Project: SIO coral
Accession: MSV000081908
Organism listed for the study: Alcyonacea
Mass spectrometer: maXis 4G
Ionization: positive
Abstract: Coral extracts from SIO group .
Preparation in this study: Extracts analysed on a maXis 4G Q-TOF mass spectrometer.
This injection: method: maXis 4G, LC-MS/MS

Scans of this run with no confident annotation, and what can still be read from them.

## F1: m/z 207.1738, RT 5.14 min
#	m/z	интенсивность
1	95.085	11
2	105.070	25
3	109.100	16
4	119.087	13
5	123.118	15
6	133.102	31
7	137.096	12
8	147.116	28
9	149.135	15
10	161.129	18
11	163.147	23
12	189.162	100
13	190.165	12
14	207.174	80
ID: Tentative composition C14H23O+. The call may need more than this one scan.

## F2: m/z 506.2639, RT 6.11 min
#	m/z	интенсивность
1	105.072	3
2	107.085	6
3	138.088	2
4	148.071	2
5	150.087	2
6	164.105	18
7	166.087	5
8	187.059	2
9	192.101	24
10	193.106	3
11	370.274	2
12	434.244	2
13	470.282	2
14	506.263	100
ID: Ion C29H36N3O5+, likely [M+H]+ of C29H35N3O5; structure open. Estimated probability 0.87.
Annotated peaks: 107.085 C8H11+; 148.071 C4H10N3O3+; 150.087 C4H12N3O3+; 166.087 C9H12NO2+; 187.059 C8H11O5+; 192.101 C11H14NO2+; 506.263 precursor

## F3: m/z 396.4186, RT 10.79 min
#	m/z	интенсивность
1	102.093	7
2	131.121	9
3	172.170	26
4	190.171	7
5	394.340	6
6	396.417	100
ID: Tentatively N-hexadecyldecanamide, CCCCCCCCCCCCCCCCNC(=O)CCCCCCCCC or a related isomer (C26H53NO, [M+H]+).

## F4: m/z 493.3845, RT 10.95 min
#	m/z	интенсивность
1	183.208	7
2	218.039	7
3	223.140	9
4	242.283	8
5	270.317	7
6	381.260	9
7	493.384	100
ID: Tentative composition C28H54NaO5+. A better scan would help confirm this.
